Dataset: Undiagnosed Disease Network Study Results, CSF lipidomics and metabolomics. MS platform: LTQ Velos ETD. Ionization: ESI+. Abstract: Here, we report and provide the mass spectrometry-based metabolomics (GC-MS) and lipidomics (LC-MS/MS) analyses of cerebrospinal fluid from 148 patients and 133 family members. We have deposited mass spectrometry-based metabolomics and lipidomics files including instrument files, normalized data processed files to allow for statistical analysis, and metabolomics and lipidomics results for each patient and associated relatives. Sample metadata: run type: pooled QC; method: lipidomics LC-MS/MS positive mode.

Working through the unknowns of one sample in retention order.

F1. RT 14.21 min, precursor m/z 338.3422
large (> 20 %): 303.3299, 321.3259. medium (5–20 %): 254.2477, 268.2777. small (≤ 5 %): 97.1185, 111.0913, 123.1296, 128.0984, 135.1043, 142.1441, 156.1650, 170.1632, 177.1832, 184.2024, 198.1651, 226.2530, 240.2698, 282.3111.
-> Best ion formula, uncertain: C22H44NO+. This scan alone may not settle the call. Some main peaks are unassigned, so the spectrum may be mixed.

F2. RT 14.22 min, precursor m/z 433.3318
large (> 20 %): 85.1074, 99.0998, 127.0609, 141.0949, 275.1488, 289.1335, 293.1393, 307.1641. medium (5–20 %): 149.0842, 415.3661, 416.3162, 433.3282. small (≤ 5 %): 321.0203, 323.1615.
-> Best ion formula, uncertain: C27H45O4+. This scan alone may not settle the call. Some main peaks are unassigned, so the spectrum may be mixed.

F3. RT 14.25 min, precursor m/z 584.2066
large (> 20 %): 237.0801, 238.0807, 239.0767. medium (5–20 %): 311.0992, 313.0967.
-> Candidate ion formulas, none certain: C29H34N3O8S+ 0.20.

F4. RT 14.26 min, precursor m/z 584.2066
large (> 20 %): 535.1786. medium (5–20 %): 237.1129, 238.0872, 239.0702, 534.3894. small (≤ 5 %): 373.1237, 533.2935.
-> Candidate ion formulas, none certain: C29H34N3O8S+ 0.17.

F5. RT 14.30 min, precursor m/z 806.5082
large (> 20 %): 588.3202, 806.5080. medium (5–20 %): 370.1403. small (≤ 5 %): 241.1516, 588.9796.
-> Ion C48H69N3NaO6+, likely [M+Na]+ of C48H69N3O6; structure open. Likely class: Benzene and substituted derivatives. This scan alone may not settle the call. (p = 0.75).
Peak formulas, by exact mass: 370.1403 C19H20N3O5+; 588.3202 C36H43N3NaO3+; 806.5080 precursor
Ranked candidates for C48H69N3O6 [M+Na]+: 0.30 Irganox 3114, CC(C)(C)c1cc(Cn2c(=O)n(Cc3cc(C(C)(C)C)c(O)c(C(C)(C)C)c3)c(=O)n(Cc3cc(C(C)(C)C)c(O)c(C(C)(C)C)c3)c2=O)cc(C(C)(C)C)c1O; 0.70 something else

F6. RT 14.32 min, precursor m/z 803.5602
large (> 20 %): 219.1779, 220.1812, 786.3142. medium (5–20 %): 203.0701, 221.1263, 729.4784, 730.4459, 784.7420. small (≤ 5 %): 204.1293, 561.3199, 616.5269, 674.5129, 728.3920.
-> Best ion formula, uncertain: C48H73N4O6+. The selected precursor is its M+2 isotope peak.

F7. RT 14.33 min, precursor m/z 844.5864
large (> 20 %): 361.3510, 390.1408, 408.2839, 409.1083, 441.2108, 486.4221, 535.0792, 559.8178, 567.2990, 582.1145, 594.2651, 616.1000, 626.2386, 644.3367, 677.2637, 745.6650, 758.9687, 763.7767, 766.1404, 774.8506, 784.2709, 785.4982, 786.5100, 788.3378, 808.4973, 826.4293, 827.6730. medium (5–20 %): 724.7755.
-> Best ion formula, uncertain: C49H83NO8P+. This scan alone may not settle the call.

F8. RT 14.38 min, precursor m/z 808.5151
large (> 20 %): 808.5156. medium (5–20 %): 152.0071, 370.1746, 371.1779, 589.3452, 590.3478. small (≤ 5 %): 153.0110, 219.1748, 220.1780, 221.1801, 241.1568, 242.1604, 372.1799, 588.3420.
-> Best ion formula, uncertain: C48H69N3NaO6+. The selected precursor is its M+2 isotope peak. (p = 0.58)

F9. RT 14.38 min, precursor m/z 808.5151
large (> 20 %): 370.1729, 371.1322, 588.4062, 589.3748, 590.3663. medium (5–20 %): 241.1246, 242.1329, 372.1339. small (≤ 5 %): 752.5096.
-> Best ion formula, uncertain: C48H69N3NaO6+. The selected precursor is its M+2 isotope peak. (p = 0.58)

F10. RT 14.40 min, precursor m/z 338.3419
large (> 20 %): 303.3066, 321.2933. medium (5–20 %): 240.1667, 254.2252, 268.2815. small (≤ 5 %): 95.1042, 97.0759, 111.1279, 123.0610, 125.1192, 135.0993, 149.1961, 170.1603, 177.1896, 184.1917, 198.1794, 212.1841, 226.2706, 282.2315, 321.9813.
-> Ion formula C22H44NO+; adduct and structure open. This scan alone may not settle the call.

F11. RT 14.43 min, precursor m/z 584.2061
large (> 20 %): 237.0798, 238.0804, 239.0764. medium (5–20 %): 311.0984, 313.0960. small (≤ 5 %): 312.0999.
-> Candidate ion formulas, none certain: C29H34N3O8S+ 0.08.

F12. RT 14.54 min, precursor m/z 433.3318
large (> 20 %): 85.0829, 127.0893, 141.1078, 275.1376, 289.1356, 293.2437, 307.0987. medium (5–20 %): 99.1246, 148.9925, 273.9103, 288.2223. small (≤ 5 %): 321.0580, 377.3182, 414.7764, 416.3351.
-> Best ion formula, uncertain: C27H45O4+. This scan alone may not settle the call. Some main peaks are unassigned, so the spectrum may be mixed.

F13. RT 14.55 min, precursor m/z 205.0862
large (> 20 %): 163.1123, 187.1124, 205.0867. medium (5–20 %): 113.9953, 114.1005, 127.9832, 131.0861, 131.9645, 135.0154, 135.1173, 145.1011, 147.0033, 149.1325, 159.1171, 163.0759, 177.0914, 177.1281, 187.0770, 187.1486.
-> Best ion formula, uncertain: C12H13O3+. This scan alone may not settle the call.

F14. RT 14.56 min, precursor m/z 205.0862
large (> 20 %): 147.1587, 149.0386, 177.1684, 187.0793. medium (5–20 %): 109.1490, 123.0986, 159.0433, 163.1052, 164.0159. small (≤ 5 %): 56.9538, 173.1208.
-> Best ion formula, uncertain: C12H13O3+.

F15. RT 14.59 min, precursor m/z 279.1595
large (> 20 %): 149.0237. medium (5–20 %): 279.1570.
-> [M+H]+ of C16H22O4; a weak lead is Dibutyl phthalate, CCCCOC(=O)c1ccccc1C(=O)OCCCC or something close to it. (p = 0.52).
Peak formulas, by exact mass: 149.0237 C8H5O3+; 279.1570 precursor
Ranked candidates for C16H22O4 [M+H]+: 0.52 Dibutyl phthalate, CCCCOC(=O)c1ccccc1C(=O)OCCCC; 0.07 Diisobutyl phthalate, CC(C)COC(=O)c1ccccc1C(=O)OCC(C)C; 0.05 Octyl hydrogen phthalate, CCCCCCCCOC(=O)c1ccccc1C(=O)O; 0.36 something else

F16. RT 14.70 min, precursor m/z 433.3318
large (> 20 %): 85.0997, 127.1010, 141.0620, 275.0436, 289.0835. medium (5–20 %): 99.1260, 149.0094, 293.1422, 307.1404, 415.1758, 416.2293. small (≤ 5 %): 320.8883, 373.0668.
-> Best ion formula, uncertain: C27H45O4+. This scan alone may not settle the call. Some main peaks are unassigned, so the spectrum may be mixed.

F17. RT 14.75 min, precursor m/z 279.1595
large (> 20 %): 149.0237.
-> Ion C16H23O4+, likely [M+H]+ of C16H22O4; structure open. (p = 0.78).
Peak formulas, by exact mass: 149.0237 C8H5O3+
Ranked candidates for C16H22O4 [M+H]+: 0.30 Dibutyl phthalate, CCCCOC(=O)c1ccccc1C(=O)OCCCC; 0.05 Diisobutyl phthalate, CC(C)COC(=O)c1ccccc1C(=O)OCC(C)C; 0.05 Octyl hydrogen phthalate, CCCCCCCCOC(=O)c1ccccc1C(=O)O; 0.60 something else

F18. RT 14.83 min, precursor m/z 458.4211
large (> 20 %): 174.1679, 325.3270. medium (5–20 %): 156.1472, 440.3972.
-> Best ion formula, uncertain: C27H56NO4+. This scan alone may not settle the call.

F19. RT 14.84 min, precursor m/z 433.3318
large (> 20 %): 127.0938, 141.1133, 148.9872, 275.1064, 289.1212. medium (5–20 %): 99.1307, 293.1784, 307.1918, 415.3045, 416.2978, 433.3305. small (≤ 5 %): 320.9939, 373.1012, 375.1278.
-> Best ion formula, uncertain: C27H45O4+. This scan alone may not settle the call. Some main peaks are unassigned, so the spectrum may be mixed.
